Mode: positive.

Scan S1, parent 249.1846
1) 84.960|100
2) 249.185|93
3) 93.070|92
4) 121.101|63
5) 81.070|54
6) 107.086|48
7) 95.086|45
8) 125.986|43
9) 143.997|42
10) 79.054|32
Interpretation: Composition C16H25O2+; not identified further. Confidence 1.00. Observed at 5.6 min.

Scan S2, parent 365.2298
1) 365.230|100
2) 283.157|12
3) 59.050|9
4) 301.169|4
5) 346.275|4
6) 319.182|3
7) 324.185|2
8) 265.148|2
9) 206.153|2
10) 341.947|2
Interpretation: Ion formula probably C19H34NaO5+. Another ion of the same compound would help confirm this. Observed at 5.6 min.

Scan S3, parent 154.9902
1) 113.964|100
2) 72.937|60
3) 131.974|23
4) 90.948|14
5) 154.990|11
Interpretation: Likely inorganic or metal-containing ion. Confidence 0.80. Observed at 5.6 min.

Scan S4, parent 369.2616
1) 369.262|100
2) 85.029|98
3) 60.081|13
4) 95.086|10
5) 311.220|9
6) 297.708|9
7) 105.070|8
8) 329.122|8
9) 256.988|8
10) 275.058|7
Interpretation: Fragments with one fitting formula: 95.086 C7H11+, 85.029 C4H5O2+, 60.081 C3H10N+. Possible markers: 85.029 (the acylcarnitine marker). Observed at 5.6 min.

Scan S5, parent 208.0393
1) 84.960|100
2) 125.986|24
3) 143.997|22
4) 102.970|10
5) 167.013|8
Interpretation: Reads as calcium adduct ion (CaC7H10N3O2+). Confidence 0.80. Observed at 5.6 min.

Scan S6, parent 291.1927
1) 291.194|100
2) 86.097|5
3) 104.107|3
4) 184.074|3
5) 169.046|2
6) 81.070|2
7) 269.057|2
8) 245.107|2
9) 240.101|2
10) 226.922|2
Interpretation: Fragments with one fitting formula: 104.107 C5H14NO+, 86.097 C5H12N+, 81.070 C6H9+. Possible markers: 104.107 (choline). Observed at 5.7 min.

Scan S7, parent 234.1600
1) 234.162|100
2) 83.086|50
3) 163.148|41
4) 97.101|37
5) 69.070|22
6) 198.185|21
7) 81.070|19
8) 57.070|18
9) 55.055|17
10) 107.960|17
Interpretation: Precursor loses HCl to 198.185. Fragments with one fitting formula: 163.148 C12H19+, 97.101 C7H13+, 83.086 C6H11+. Tentative formulas, best first: C13H20N3O+ (81% of fragment height). Observed at 5.7 min.

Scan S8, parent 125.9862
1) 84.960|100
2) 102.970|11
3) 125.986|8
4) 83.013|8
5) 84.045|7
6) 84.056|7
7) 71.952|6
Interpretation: Reads as calcium adduct ion (CaC3H4NO2+). Confidence 0.65. Observed at 5.7 min.

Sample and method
Source: Mus musculus
Instrument: Q Exactive
Run details: material: serum; extract: methanol-water (4:1); treatment: sleep deprivation; method: C18 reverse phase, positive mode, Q Exactive; strain: C57BL/6N
Dataset: ONR Primary - plasma
Repository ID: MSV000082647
